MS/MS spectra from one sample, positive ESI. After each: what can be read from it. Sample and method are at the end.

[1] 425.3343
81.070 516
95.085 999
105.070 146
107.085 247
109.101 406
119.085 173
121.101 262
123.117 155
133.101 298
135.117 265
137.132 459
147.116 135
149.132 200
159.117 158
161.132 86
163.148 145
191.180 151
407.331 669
By mass alone: 163.148 C12H19+, 161.132 C12H17+, 159.117 C12H15+, 149.132 C11H17+, 147.116 C11H15+, 137.132 C10H17+, 135.117 C10H15+, 133.101 C10H13+, 123.117 C9H15+, 121.101 C9H13+, 119.085 C9H11+, 109.101 C8H13+, 107.085 C8H11+, 105.070 C8H9+, 95.085 C7H11+, 81.070 C6H9+. Retention time: 5.8 min.

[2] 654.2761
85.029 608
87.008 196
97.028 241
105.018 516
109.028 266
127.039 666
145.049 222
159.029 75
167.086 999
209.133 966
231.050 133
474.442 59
Formula candidates: C31H44NO14+ (score 0.65, explains 97%). If right, neutral C31H40O14, [M+NH4]+. If C31H44NO14+: fragment formulas: 231.050 C9H11O7+, 209.133 C16H17+, 167.086 C13H11+, 159.029 C6H7O5+, 145.049 C6H9O4+, 127.039 C6H7O3+, 109.028 C6H5O2+, 105.018 C3H5O4+, 97.028 C5H5O2+, 87.008 C3H3O3+, 85.029 C4H5O2+. Retention time: 3.7 min.

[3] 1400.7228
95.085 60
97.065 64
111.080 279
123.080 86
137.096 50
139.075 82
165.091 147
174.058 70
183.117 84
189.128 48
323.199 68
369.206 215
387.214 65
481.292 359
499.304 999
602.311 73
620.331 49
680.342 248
By mass alone: 123.080 C8H11O+, 111.080 C7H11O+, 97.065 C6H9O+, 95.085 C7H11+. Retention time: 3.5 min.

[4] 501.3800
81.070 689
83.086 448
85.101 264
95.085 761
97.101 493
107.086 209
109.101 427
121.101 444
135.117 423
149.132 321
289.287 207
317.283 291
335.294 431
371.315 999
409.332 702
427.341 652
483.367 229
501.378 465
Formula candidates: C28H53O7+ (score 0.70, explains 92%); C29H49N4O3+ (score 0.30, explains 96%). If right, neutral C28H52O7, [M+H]+. If C28H53O7+: main product ions: 483.367 C28H51O6+, 427.341 C25H47O5+, 409.332 C25H45O4+, 371.315 C22H43O4+, 335.294 C22H39O2+, 149.132 C11H17+, 135.117 C10H15+, 121.101 C9H13+, 109.101 C8H13+, 107.086 C8H11+, 97.101 C7H13+, 95.085 C7H11+, 85.101 C6H13+, 83.086 C6H11+, 81.070 C6H9+. Retention time: 5.4 min.

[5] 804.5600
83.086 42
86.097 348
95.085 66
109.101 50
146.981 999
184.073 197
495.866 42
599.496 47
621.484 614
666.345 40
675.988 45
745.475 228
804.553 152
By mass alone: 95.085 C7H11+, 86.097 C5H12N+. Retention time: 5.3 min.

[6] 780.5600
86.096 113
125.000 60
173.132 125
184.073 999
By mass alone: 173.132 C13H17+, 86.096 C5H12N+. Retention time: 5.8 min.

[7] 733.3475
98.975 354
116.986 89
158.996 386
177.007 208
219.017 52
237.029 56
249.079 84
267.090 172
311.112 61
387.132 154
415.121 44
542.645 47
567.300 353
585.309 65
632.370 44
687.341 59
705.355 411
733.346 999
Losses from the precursor: CH2O2 to 687.341. Formula candidates: C36H53N4O10S+ (score 0.12, explains 85%). Retention time: 3.8 min.

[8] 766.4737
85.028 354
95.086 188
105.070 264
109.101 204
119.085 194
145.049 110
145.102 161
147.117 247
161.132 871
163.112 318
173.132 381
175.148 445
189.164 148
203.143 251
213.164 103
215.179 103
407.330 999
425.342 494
Ion C41H68NO12+, likely [M+NH4]+ of C41H64O12; structure open. Retention time: 4.9 min.
Peaks:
  425.342 C29H45O2+
  407.330 C29H43O+
  215.179 C16H23+
  213.164 C16H21+
  203.143 C14H19O+
  189.164 C14H21+
  175.148 C13H19+
  173.132 C13H17+
  163.112 C11H15O+
  161.132 C12H17+
  147.117 C11H15+
  145.102 C11H13+
  145.049 C6H9O4+
  119.085 C9H11+
  109.101 C8H13+
  105.070 C8H9+
  95.086 C7H11+
  85.028 C4H5O2+

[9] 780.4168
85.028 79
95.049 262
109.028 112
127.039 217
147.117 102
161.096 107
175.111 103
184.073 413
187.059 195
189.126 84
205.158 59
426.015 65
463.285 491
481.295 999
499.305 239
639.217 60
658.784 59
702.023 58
By mass alone: 147.117 C11H15+, 127.039 C6H7O3+, 109.028 C6H5O2+, 95.049 C6H7O+, 85.028 C4H5O2+. Retention time: 4.0 min.

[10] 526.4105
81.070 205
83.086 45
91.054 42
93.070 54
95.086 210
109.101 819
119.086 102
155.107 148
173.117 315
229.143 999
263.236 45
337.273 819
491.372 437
Ion C30H56NO6+, likely [M+NH4]+ of C30H52O6; structure open. Class: Glycerolipids. Retention time: 5.8 min.
Peaks:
  491.372 C30H51O5+ (H2O + NH3 lost)
  337.273 C21H37O3+
  263.236 C18H31O+
  229.143 C12H21O4+
  173.117 C9H17O3+
  155.107 C9H15O2+
  119.086 C9H11+
  109.101 C8H13+
  95.086 C7H11+
  93.070 C7H9+
  91.054 C7H7+
  83.086 C6H11+
  81.070 C6H9+

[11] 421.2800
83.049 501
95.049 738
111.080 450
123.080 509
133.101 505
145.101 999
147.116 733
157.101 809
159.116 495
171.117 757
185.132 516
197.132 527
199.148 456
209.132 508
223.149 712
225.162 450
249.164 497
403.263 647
Formula candidates: C21H41O8+ (score 0.58, explains 86%); C22H37N4O4+ (score 0.17, explains 90%). If right, neutral C21H40O8, [M+H]+. If C21H41O8+: assigned ions: 223.149 C17H19+, 209.132 C16H17+, 199.148 C15H19+, 197.132 C15H17+, 185.132 C14H17+, 171.117 C13H15+, 159.116 C12H15+, 157.101 C12H13+, 147.116 C11H15+, 145.101 C11H13+, 133.101 C10H13+, 123.080 C8H11O+, 111.080 C7H11O+, 95.049 C6H7O+, 83.049 C5H7O+. Retention time: 4.4 min.

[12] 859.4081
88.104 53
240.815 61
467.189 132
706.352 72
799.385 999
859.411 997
Ion formula probably C43H64NaO16+. Retention time: 3.8 min.
Peaks:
  859.411 precursor
  799.385 C41H60NaO14+ (C2H4O2 lost)

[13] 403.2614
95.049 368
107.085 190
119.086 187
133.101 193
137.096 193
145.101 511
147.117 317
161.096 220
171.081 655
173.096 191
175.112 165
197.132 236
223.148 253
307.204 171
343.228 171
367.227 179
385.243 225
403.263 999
By mass alone: 147.117 C11H15+, 145.101 C11H13+, 137.096 C9H13O+, 133.101 C10H13+, 119.086 C9H11+, 107.085 C8H11+, 95.049 C6H7O+. Formula candidates: C28H35O2+ (score 0.16, explains 86%). Retention time: 4.4 min.

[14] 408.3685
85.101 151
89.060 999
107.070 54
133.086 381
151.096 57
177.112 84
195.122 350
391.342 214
[M+NH4]+ of C22H46O5; a weak lead is 2-[2-[2-(2-tetradecoxyethoxy)ethoxy]ethoxy]ethanol, CCCCCCCCCCCCCCOCCOCCOCCOCCO or something close to it. Class: Organooxygen compounds. Retention time: 5.7 min.
Structure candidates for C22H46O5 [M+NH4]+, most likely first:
  2-[2-[2-(2-tetradecoxyethoxy)ethoxy]ethoxy]ethanol, CCCCCCCCCCCCCCOCCOCCOCCOCCO, p=69%
  other, p=31%
Peaks:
  391.342 C22H47O5+ (NH3 lost)
  195.122 C8H19O5+
  151.096 C6H15O4+
  107.070 C4H11O3+
  85.101 C6H13+

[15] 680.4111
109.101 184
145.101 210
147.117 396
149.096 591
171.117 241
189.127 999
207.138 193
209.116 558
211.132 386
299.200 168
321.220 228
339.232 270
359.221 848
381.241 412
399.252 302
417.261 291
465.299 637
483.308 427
By mass alone: 171.117 C13H15+, 149.096 C10H13O+, 147.117 C11H15+, 145.101 C11H13+, 109.101 C8H13+. Formula candidates: C33H63NO11P+ (score 0.19, explains 95%); C35H58N3O10+ (score 0.14, explains 93%). Retention time: 3.9 min.

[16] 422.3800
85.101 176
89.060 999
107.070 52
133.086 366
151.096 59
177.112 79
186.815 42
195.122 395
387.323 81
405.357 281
By mass alone: 133.086 C6H13O3+, 107.070 C4H11O3+, 89.060 C4H9O2+, 85.101 C6H13+. Retention time: 5.8 min.

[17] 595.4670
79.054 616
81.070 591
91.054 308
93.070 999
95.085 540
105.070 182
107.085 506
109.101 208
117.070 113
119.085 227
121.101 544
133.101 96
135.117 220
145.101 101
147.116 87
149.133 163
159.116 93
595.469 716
By mass alone: 159.116 C12H15+, 149.133 C11H17+, 147.116 C11H15+, 145.101 C11H13+, 135.117 C10H15+, 133.101 C10H13+, 121.101 C9H13+, 119.085 C9H11+, 117.070 C9H9+, 109.101 C8H13+, 107.085 C8H11+, 105.070 C8H9+, 95.085 C7H11+, 93.070 C7H9+, 91.054 C7H7+, 81.070 C6H9+, 79.054 C6H7+. Retention time: 5.2 min.

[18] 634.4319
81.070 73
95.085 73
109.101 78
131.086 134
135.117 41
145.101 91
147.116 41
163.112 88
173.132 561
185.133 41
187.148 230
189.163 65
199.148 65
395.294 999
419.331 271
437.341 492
Ion C36H60NO8+, likely [M+NH4]+ of C36H56O8; structure open. Retention time: 5.0 min.
Peaks:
  437.341 C30H45O2+
  395.294 C27H39O2+
  199.148 C15H19+
  189.163 C14H21+
  187.148 C14H19+
  185.133 C14H17+
  173.132 C13H17+
  163.112 C11H15O+
  147.116 C11H15+
  145.101 C11H13+
  135.117 C10H15+
  131.086 C10H11+
  109.101 C8H13+
  95.085 C7H11+
  81.070 C6H9+

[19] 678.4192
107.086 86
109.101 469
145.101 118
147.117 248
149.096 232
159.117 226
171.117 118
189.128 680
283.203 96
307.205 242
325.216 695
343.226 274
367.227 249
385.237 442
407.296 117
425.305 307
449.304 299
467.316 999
By mass alone: 171.117 C13H15+, 159.117 C12H15+, 149.096 C10H13O+, 147.117 C11H15+, 145.101 C11H13+, 109.101 C8H13+, 107.086 C8H11+. Retention time: 4.2 min.

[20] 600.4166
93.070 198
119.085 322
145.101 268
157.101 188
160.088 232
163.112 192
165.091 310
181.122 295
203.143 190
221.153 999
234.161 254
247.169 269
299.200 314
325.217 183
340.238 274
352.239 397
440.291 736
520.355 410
By mass alone: 165.091 C10H13O2+, 163.112 C11H15O+, 157.101 C12H13+, 145.101 C11H13+, 119.085 C9H11+, 93.070 C7H9+. Formula candidates: C36H59NO4P+ (score 0.22, explains 100%). Retention time: 5.8 min.

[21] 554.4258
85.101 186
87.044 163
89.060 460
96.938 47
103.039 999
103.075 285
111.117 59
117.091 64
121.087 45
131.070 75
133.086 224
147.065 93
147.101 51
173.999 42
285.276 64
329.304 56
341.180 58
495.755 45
Likely CCCCCCCCCCCCCCOCCOCCOCCOCCOCCOCCOCC(=O)O or a close isomer (C28H56O9, [M+NH4]+). Retention time: 5.7 min.
Structure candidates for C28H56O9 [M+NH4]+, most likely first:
  CCCCCCCCCCCCCCOCCOCCOCCOCCOCCOCCOCC(=O)O, p=70%
  other, p=30%
Peaks:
  341.180 C14H29O9+
  329.304 C20H41O3+
  147.101 C7H15O3+
  147.065 C6H11O4+
  133.086 C6H13O3+
  131.070 C6H11O3+
  121.087 C5H13O3+
  117.091 C6H13O2+
  111.117 C8H15+
  103.075 C5H11O2+
  103.039 C4H7O3+
  89.060 C4H9O2+
  87.044 C4H7O2+
  85.101 C6H13+

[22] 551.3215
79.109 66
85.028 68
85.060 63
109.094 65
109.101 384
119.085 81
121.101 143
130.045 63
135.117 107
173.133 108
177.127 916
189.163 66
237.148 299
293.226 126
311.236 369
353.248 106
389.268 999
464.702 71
Losses from the precursor: C6H10O5 to 389.268. Formula candidates: C30H47O9+ (score 0.72, explains 78%). If C30H47O9+: main product ions: 389.268 C24H37O4+, 353.248 C24H33O2+, 311.236 C22H31O+, 293.226 C22H29+, 237.148 C14H21O3+, 189.163 C14H21+, 177.127 C12H17O+, 173.133 C13H17+, 135.117 C10H15+, 121.101 C9H13+, 119.085 C9H11+, 109.101 C8H13+, 85.028 C4H5O2+. Retention time: 4.3 min.

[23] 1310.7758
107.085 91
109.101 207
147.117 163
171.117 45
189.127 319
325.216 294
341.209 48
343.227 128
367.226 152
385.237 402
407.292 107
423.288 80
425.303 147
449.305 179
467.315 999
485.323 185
Ion C72H112NO20+, likely [2M+NH4]+ of C36H54O10; structure open. Class: Steroids and steroid derivatives. This ion alone may not settle the call. Retention time: 4.2 min.
Peaks:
  467.315 C30H43O4+
  449.305 C30H41O3+
  425.303 C28H41O3+
  423.288 C28H39O3+
  407.292 C28H39O2+
  385.237 C24H33O4+
  367.226 C24H31O3+
  343.227 C22H31O3+
  341.209 C22H29O3+
  325.216 C22H29O2+
  189.127 C13H17O+
  171.117 C13H15+
  147.117 C11H15+
  109.101 C8H13+
  107.085 C8H11+

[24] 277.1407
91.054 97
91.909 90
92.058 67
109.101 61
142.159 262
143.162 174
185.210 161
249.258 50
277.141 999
By mass alone: 142.159 C9H20N+, 109.101 C8H13+, 91.054 C7H7+. Retention time: 4.2 min.

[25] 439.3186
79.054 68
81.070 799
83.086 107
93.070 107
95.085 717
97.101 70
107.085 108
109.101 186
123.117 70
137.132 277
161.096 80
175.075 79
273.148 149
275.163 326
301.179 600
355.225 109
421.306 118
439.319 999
The ion is C29H43O3+. A better scan would help confirm this. Retention time: 5.5 min.
Peaks:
  439.319 precursor
  355.225 C23H31O3+ (C6H12 lost)
  301.179 C19H25O3+
  275.163 C17H23O3+
  273.148 C17H21O3+
  175.075 C11H11O2+
  161.096 C11H13O+
  137.132 C10H17+
  123.117 C9H15+
  109.101 C8H13+
  107.085 C8H11+
  97.101 C7H13+
  95.085 C7H11+
  93.070 C7H9+
  83.086 C6H11+
  81.070 C6H9+
  79.054 C6H7+

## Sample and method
Species: Cucumis melo
Acquired on: Q Exactive
Preparation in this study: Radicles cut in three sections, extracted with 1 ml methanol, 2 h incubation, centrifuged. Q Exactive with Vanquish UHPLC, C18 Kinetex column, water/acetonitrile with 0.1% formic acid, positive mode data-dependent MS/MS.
Material: radicle section (root)
Extract: methanol
Root section: inicio
Treatment: Bacillus subtilis tasA mutant
Time: 5 days after seed treatment
Title: Roots metabolome analysis bacteria
Keywords: roots, muskmelon, bacillus subtilis, pgp
